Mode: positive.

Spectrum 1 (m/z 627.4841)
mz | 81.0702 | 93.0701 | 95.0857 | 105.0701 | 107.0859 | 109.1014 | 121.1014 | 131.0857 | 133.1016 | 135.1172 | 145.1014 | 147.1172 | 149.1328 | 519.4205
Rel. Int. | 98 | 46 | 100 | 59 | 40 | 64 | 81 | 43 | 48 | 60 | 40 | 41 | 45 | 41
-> Small ions: 149.1328 C11H17+, 147.1172 C11H15+, 145.1014 C11H13+, 135.1172 C10H15+, 133.1016 C10H13+, 131.0857 C10H11+, 121.1014 C9H13+, 109.1014 C8H13+, 107.0859 C8H11+, 105.0701 C8H9+, 95.0857 C7H11+, 93.0701 C7H9+, 81.0702 C6H9+. RT 8.6 min.

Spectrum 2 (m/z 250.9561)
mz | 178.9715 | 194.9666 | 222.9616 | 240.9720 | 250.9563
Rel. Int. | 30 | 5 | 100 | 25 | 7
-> Reads as inorganic or metal-containing ion. RT 8.6 min.

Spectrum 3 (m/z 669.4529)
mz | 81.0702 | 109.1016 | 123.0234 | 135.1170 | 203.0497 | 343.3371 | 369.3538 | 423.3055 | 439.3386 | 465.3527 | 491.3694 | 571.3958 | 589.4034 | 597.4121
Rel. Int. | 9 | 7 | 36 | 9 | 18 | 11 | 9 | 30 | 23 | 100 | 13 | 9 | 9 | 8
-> Small ions: 135.1170 C10H15+, 109.1016 C8H13+, 81.0702 C6H9+. RT 8.6 min.

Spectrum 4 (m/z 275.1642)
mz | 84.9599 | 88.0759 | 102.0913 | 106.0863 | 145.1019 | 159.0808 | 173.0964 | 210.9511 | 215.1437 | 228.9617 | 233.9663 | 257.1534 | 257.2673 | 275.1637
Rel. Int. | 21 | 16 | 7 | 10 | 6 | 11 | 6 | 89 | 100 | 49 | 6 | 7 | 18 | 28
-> Small ions: 145.1019 C11H13+, 88.0759 C4H10NO+. RT 8.7 min.

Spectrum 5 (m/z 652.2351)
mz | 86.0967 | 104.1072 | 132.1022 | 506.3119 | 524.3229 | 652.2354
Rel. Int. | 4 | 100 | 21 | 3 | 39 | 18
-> Small ions: 132.1022 C6H14NO2+, 104.1072 C5H14NO+. RT 8.7 min.

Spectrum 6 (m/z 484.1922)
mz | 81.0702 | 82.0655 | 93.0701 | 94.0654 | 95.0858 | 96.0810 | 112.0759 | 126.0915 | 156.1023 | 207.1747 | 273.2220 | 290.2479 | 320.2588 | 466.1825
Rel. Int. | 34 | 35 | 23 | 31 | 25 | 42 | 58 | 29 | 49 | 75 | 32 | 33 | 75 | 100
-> Small ions: 156.1023 C8H14NO2+, 126.0915 C7H12NO+, 112.0759 C6H10NO+, 96.0810 C6H10N+, 95.0858 C7H11+, 94.0654 C6H8N+, 93.0701 C7H9+, 82.0655 C5H8N+, 81.0702 C6H9+. RT 8.7 min.

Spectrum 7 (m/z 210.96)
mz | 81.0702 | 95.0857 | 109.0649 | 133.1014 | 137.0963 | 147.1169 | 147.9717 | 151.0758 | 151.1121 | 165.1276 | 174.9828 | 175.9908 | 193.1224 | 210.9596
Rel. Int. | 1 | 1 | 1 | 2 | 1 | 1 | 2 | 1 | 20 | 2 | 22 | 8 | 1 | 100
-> No annotation. RT 8.7 min.

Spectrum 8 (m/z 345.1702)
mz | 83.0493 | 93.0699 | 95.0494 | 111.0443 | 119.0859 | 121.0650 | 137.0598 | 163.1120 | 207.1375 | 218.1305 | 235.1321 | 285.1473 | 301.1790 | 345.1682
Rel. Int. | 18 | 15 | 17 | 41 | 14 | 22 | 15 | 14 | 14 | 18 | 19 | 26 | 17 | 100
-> Small ions: 121.0650 C8H9O+, 119.0859 C9H11+, 111.0443 C6H7O2+, 95.0494 C6H7O+, 93.0699 C7H9+, 83.0493 C5H7O+. RT 8.7 min.

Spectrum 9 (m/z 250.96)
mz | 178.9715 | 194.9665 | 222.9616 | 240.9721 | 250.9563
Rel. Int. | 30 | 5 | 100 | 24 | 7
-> Reads as inorganic or metal-containing ion. RT 8.7 min.

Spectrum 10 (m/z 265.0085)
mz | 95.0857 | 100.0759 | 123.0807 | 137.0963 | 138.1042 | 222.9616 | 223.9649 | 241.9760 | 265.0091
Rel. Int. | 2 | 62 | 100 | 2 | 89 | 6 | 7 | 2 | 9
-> Not annotated. RT 8.8 min.

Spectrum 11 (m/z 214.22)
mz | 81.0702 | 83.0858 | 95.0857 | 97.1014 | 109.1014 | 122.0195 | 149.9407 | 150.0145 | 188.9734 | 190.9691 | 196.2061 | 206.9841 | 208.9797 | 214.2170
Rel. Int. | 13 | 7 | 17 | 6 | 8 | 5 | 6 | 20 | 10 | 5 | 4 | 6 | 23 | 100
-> No annotation. RT 8.8 min.

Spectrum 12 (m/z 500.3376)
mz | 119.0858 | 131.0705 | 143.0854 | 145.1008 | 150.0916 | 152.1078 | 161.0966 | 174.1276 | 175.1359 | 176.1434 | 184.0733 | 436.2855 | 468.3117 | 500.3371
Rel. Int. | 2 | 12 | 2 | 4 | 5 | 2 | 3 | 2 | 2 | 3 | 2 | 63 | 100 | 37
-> Small ions: 131.0705 C6H11O3+. RT 8.8 min.

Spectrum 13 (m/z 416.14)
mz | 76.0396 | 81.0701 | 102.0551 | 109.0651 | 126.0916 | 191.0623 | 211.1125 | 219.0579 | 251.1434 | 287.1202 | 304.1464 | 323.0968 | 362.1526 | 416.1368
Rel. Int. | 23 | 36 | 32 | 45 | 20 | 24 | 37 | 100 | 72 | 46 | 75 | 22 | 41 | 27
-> Small ions: 126.0916 C7H12NO+, 109.0651 C7H9O+, 102.0551 C4H8NO2+, 81.0701 C6H9+, 76.0396 C2H6NO2+. RT 8.8 min.

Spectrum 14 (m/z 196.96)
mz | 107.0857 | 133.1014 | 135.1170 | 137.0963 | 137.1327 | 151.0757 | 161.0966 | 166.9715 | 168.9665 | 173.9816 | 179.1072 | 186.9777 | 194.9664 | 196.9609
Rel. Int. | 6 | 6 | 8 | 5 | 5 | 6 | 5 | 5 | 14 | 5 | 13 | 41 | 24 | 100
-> No confident match or formula. RT 8.9 min.

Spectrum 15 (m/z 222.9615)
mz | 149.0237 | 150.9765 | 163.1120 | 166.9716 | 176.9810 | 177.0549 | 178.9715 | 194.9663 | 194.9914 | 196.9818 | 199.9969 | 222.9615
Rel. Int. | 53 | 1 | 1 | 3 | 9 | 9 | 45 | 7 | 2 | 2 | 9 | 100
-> Reads as inorganic or metal-containing ion. This scan alone may not settle the call. RT 8.9 min.

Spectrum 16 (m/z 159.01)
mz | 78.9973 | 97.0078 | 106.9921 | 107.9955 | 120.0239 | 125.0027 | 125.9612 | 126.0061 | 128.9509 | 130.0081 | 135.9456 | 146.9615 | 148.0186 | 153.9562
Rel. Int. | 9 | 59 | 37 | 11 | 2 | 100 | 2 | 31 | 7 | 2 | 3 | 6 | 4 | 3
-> Probably not a sample metabolite as such: calcium adduct ion, CaC6H5N3+. RT 8.9 min.

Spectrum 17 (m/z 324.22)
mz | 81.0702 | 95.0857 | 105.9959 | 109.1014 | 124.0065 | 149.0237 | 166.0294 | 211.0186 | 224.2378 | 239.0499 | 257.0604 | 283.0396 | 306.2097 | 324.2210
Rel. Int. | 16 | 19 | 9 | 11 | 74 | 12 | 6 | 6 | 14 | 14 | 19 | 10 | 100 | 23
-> Probably not a sample metabolite as such: calcium adduct ion, CaC15H32N4O+. RT 8.9 min.

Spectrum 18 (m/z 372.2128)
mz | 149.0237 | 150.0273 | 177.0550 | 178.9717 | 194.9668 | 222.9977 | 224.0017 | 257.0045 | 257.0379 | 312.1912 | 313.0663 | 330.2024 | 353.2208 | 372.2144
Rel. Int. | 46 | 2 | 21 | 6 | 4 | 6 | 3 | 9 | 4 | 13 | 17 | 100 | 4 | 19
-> No annotation. RT 8.9 min.

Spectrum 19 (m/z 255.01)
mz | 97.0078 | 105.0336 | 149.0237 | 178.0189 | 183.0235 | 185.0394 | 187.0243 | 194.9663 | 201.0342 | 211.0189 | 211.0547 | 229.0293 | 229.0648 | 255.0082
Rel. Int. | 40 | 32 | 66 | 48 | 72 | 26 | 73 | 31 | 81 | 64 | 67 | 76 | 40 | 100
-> Probably not a sample metabolite as such: calcium adduct ion, CaC14H8ONa+. RT 8.9 min.

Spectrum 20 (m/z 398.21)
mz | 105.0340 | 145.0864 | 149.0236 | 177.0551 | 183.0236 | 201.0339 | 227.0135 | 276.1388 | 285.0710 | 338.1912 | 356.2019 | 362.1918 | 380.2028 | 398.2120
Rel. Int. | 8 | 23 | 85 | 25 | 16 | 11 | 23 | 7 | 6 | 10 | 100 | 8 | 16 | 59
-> Small ions: 145.0864 C7H13O3+. RT 8.9 min.

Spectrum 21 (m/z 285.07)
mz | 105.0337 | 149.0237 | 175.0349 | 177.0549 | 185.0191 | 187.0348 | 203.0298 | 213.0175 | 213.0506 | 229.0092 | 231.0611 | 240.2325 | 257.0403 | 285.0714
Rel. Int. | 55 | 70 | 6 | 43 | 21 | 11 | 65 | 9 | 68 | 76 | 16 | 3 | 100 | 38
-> Probably not a sample metabolite as such: calcium adduct ion, CaC9H17N4O2S+. RT 9.0 min.

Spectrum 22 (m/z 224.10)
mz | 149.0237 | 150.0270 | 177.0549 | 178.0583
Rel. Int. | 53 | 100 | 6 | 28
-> Composition C12H15O4+; not identified further. What was isolated is the M+1 isotope of that ion. RT 9.0 min.

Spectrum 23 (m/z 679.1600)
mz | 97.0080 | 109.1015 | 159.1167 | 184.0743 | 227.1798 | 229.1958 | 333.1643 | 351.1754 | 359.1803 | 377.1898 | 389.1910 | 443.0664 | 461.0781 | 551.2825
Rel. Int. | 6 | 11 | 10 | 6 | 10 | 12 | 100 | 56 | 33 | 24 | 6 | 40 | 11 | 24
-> Small ions: 159.1167 C12H15+, 109.1015 C8H13+. RT 9.0 min.

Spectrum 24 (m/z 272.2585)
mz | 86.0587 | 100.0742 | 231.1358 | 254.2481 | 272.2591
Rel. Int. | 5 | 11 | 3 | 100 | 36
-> No confident match or formula. RT 9.0 min.

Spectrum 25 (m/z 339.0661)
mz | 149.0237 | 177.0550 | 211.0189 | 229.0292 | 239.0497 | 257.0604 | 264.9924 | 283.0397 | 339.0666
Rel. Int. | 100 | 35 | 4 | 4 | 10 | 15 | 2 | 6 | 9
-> Probably not a sample metabolite as such: calcium adduct ion, CaC16H15N2O4+. RT 9.0 min.

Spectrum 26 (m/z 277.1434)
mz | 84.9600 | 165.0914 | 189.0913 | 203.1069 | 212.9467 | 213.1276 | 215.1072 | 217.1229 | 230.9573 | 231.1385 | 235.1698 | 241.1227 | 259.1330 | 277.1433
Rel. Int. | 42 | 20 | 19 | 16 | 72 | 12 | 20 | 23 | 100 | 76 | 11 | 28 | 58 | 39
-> Unassigned. RT 9.1 min.

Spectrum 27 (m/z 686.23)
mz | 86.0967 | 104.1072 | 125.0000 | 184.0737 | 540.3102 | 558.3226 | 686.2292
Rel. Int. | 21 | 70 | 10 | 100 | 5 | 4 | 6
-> Small ions: 104.1072 C5H14NO+, 86.0967 C5H12N+. RT 9.1 min.

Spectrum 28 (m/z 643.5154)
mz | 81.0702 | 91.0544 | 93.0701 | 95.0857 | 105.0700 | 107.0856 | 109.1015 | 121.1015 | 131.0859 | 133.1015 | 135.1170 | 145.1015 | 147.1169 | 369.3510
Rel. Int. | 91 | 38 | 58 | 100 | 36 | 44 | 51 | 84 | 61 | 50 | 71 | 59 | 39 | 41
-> Small ions: 147.1169 C11H15+, 145.1015 C11H13+, 135.1170 C10H15+, 133.1015 C10H13+, 131.0859 C10H11+, 121.1015 C9H13+, 109.1015 C8H13+, 107.0856 C8H11+, 105.0700 C8H9+, 95.0857 C7H11+, 93.0701 C7H9+, 91.0544 C7H7+, 81.0702 C6H9+. RT 9.2 min.

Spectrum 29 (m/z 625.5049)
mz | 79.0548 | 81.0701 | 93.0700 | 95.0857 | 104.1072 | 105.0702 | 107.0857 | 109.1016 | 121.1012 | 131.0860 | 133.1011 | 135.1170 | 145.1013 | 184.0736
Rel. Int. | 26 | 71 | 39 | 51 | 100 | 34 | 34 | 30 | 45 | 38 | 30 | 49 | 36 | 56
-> Small ions: 145.1013 C11H13+, 135.1170 C10H15+, 133.1011 C10H13+, 131.0860 C10H11+, 121.1012 C9H13+, 109.1016 C8H13+, 107.0857 C8H11+, 105.0702 C8H9+, 104.1072 C5H14NO+, 95.0857 C7H11+, 93.0700 C7H9+, 81.0701 C6H9+, 79.0548 C6H7+. RT 9.2 min.

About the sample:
Organism listed for the study: Pseudonitzschia
Acquired on: Q-Exactive
Material: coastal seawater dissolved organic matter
Setting: coastal seawater site
Extract: unfiltered
Data set: Pseudonitzschia Metabolomes
MassIVE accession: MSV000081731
